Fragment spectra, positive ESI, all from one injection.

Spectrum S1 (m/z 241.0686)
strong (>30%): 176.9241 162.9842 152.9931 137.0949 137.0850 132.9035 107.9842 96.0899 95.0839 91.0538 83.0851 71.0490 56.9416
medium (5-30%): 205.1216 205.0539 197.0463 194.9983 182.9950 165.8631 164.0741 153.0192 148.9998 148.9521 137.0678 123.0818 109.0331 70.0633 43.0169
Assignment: Small ions: 91.0538 C7H7+, 83.0851 C6H11+, 71.0490 C4H7O+.

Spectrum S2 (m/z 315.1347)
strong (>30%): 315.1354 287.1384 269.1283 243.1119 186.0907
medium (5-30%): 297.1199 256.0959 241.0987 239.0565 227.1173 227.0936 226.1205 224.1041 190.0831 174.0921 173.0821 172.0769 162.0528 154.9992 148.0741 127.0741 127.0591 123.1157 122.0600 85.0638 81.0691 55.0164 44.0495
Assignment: C17H19N2O4+; most likely C17H18N2O4 as [M+H]+. No structure assigned. Confidence 0.75.
Fragment ions: 315.1354 = C17H19N2O4+ precursor | 287.1384 = C16H19N2O3+ (loss of CO) | 269.1283 = C16H17N2O2+ (loss of CH2O2) | 256.0959 = C15H14NO3+ (loss of C2H5NO) | 243.1119 = C14H15N2O2+ (loss of C3H4O2) | 239.0565 = C14H9NO3+• | 227.1173 = C14H15N2O+ (loss of C3H4O3) | 227.0936 = C14H13NO2+• | 224.1041 = C12H16O4+• | 186.0907 = C12H12NO+ | 174.0921 = C11H12NO+ | 123.1157 = C9H15+ | 122.0600 = C7H8NO+ | 85.0638 = C5H9O+ | 81.0691 = C6H9+ | 44.0495 = C2H6N+

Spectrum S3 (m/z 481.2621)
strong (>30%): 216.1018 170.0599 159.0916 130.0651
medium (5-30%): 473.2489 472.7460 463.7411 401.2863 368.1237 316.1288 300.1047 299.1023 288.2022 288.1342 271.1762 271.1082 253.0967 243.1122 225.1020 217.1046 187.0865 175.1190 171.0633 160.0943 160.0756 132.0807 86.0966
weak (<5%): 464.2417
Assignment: Small ions: 159.0916 C10H11N2+, 132.0807 C9H10N+, 130.0651 C9H8N+, 86.0966 C5H12N+.

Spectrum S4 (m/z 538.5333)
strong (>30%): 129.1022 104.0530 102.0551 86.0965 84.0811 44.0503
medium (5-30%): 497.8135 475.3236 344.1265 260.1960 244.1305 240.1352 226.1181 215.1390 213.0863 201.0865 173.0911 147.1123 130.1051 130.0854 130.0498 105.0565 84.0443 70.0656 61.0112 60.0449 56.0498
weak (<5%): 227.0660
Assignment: Small ions: 147.1123 C6H15N2O2+, 130.0498 C5H8NO3+, 129.1022 C6H13N2O+, 102.0551 C4H8NO2+, 86.0965 C5H12N+, 84.0811 C5H10N+, 84.0443 C4H6NO+, 70.0656 C4H8N+, 60.0449 C2H6NO+, 56.0498 C3H6N+.

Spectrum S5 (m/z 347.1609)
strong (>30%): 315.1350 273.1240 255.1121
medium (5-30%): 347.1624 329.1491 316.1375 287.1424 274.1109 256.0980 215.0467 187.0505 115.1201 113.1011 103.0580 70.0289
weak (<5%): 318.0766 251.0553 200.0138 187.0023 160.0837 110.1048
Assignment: Ion formula C18H23N2O5+; adduct and structure open. Confidence 0.99.
Fragment ions: 347.1624 = C18H23N2O5+ precursor | 329.1491 = C18H21N2O4+ (loss of H2O) | 273.1240 = C15H17N2O3+ (loss of C3H6O2) | 255.1121 = C15H15N2O2+ (loss of C3H8O3) | 187.0505 = C10H7N2O2+ | 70.0289 = C3H4NO+

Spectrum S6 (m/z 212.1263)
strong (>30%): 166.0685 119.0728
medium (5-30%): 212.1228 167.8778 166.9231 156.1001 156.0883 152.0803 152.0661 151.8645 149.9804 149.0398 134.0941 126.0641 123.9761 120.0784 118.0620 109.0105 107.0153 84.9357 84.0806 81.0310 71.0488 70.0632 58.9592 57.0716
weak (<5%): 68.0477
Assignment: Small ions: 84.0806 C5H10N+, 71.0488 C4H7O+.

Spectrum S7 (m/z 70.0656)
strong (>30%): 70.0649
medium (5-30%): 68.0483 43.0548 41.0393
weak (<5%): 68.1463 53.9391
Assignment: Ion formula C4H8N+; adduct and structure open. Confidence 0.99.
Fragment ions: 70.0649 = C4H8N+ precursor | 43.0548 = C3H7+ (loss of HCN) | 41.0393 = C3H5+ (loss of CH3N)

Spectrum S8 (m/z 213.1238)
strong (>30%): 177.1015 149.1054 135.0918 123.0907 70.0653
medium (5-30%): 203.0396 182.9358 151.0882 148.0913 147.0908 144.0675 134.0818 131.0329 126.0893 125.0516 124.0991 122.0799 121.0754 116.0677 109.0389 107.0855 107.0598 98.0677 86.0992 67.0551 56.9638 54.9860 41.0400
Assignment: C10H17N2O3+; most likely C10H16N2O3 as [M+H]+. No structure assigned. Confidence 0.73.
Structure candidates for C10H16N2O3 [M+H]+, most likely first: 0.12 CCc1nc(C(O)CO)cnc1CCO (in silico) | 0.06 CCCc1nc(C(=O)O)c(C(C)(C)O)[nH]1 | 0.82 not listed
Fragment ions: 177.1015 = C10H13N2O+ (loss of 2 H2O) | 147.0908 = C9H11N2+ (loss of CH6O3) | 135.0918 = C8H11N2+ (loss of C2H6O3) | 134.0818 = C5H12NO3+ (loss of C5H5N) | 123.0907 = C7H11N2+ (loss of C3H6O3) | 121.0754 = C7H9N2+ (loss of C3H8O3) | 109.0389 = C5H5N2O+ | 107.0855 = C8H11+ | 107.0598 = C6H7N2+ | 70.0653 = C4H8N+ | 67.0551 = C5H7+

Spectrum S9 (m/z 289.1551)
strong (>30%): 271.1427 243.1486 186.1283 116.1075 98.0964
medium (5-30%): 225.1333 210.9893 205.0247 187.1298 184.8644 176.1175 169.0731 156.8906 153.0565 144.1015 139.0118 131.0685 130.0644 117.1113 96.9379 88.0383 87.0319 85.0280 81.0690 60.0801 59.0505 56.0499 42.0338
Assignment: C16H21N2O3+; most likely C16H20N2O3 as [M+H]+. No structure assigned. Confidence 0.84.
Fragment ions: 243.1486 = C15H19N2O+ (loss of CH2O2) | 186.1283 = C13H16N+ | 144.1015 = C7H14NO2+ | 130.0644 = C9H8N+ | 116.1075 = C6H14NO+ | 98.0964 = C6H12N+ | 88.0383 = C3H6NO2+ | 85.0280 = C4H5O2+ | 81.0690 = C6H9+ | 60.0801 = C3H10N+ | 56.0499 = C3H6N+ | 42.0338 = C2H4N+

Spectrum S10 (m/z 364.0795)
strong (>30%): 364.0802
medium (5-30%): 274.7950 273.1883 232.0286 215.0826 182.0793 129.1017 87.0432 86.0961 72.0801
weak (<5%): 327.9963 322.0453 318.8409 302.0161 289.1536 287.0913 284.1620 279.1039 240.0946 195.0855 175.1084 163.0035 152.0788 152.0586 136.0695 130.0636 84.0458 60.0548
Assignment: Small ions: 129.1017 C6H13N2O+, 86.0961 C5H12N+, 72.0801 C4H10N+.

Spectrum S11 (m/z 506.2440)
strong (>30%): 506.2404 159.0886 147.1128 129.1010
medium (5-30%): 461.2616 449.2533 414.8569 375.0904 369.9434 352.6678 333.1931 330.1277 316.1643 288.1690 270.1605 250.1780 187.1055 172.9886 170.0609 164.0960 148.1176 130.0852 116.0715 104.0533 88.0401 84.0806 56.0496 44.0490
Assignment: Small ions: 147.1128 C6H15N2O2+, 84.0806 C5H10N+, 56.0496 C3H6N+, 44.0490 C2H6N+.

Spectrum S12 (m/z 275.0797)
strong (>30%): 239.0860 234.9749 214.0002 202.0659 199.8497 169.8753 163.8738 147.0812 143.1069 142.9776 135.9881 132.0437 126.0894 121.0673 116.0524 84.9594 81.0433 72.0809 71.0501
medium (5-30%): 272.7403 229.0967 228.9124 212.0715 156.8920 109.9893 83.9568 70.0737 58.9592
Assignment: Small ions: 143.1069 C8H15O2+, 72.0809 C4H10N+.

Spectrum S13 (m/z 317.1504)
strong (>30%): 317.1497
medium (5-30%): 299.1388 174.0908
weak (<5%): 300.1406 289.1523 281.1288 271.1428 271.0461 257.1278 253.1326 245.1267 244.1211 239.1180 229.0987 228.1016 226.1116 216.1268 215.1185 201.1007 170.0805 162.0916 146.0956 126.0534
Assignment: C17H21N2O4+; most likely C17H20N2O4 as [M+H]+. No structure assigned. Confidence 0.85.
Fragment ions: 317.1497 = C17H21N2O4+ precursor | 299.1388 = C17H19N2O3+ (loss of H2O) | 281.1288 = C17H17N2O2+ (loss of 2 H2O) | 271.1428 = C16H19N2O2+ (loss of CH2O2) | 257.1278 = C15H17N2O2+ (loss of C2H4O2) | 253.1326 = C16H17N2O+ (loss of CH2O2 + H2O) | 239.1180 = C15H15N2O+ (loss of C2H6O3) | 228.1016 = C14H14NO2+ (loss of C3H7NO2) | 215.1185 = C13H15N2O+ | 174.0908 = C11H12NO+ | 170.0805 = C8H12NO3+ | 162.0916 = C10H12NO+ | 146.0956 = C10H12N+

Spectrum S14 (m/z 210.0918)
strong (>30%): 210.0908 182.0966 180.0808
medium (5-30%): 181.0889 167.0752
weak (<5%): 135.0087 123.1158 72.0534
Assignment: Ion formula probably C14H12NO+. This spectrum alone may not be enough to confirm it. Confidence 0.84.
Structure candidates for C14H11NO [M+H]+, most likely first: 0.10 9,10-dihydroacridine-9-carbaldehyde, O=CC1c2ccccc2Nc2ccccc21 | 0.90 not listed
Fragment ions: 210.0908 = C14H12NO+ precursor | 182.0966 = C13H12N+ (loss of CO) | 181.0889 = C13H11N+• | 180.0808 = C13H10N+ (loss of CH2O)

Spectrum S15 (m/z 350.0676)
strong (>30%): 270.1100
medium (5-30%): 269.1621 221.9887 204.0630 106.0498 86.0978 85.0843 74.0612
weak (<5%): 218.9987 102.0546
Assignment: Tentatively Hydroxytriamterene sulfate, Nc1nc(N)c2nc(-c3ccc(OS(=O)(=O)O)cc3)c(N)nc2n1 or a related isomer (C12H11N7O4S, [M+H]+). Class: Organic sulfuric acids and derivatives. Confidence 0.50.
Structure candidates for C12H11N7O4S [M+H]+, most likely first: 0.40 Hydroxytriamterene sulfate, Nc1nc(N)c2nc(-c3ccc(OS(=O)(=O)O)cc3)c(N)nc2n1 | 0.05 Nc1nc(N)c2nc(-c3cccc(OS(=O)(=O)O)c3)c(N)nc2n1 (in silico) | 0.55 not listed
Fragment ions: 270.1100 = C12H12N7O+ (loss of SO3) | 204.0630 = C7H6N7O+ | 102.0546 = C4H8NO2+

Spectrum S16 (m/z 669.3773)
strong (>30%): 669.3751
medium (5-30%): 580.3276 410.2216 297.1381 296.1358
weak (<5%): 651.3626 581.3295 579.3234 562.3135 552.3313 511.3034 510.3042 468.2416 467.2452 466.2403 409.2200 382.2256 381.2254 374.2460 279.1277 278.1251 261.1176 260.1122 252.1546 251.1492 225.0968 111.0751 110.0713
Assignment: C29H50N9O9+; most likely C29H49N9O9 as [M+H]+. No structure assigned. Class: Polypeptides. The selected precursor is its M+1 isotope peak. Confidence 0.79.

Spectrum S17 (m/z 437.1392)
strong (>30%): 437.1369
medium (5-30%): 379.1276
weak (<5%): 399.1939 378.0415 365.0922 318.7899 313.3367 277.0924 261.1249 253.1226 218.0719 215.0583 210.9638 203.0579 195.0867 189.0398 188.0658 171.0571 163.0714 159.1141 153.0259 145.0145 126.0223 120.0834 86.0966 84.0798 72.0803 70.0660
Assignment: Small ions: 86.0966 C5H12N+, 72.0803 C4H10N+.

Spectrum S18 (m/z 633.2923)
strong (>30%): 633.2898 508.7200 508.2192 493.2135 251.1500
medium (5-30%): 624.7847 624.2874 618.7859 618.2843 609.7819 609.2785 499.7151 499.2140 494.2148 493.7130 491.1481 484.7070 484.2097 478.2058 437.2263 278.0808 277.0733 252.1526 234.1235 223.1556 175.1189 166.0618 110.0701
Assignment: Unassigned.

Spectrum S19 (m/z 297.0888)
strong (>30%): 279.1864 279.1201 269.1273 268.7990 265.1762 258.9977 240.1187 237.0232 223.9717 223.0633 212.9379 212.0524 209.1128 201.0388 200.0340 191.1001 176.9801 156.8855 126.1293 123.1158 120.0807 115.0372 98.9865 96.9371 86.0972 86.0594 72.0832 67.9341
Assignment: Small ions: 120.0807 C8H10N+, 86.0594 C4H8NO+.

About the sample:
Source: Homo sapiens
Acquired on: 6545 Q-TOF LC/MS
This injection: dose: 50 uL injection
Study: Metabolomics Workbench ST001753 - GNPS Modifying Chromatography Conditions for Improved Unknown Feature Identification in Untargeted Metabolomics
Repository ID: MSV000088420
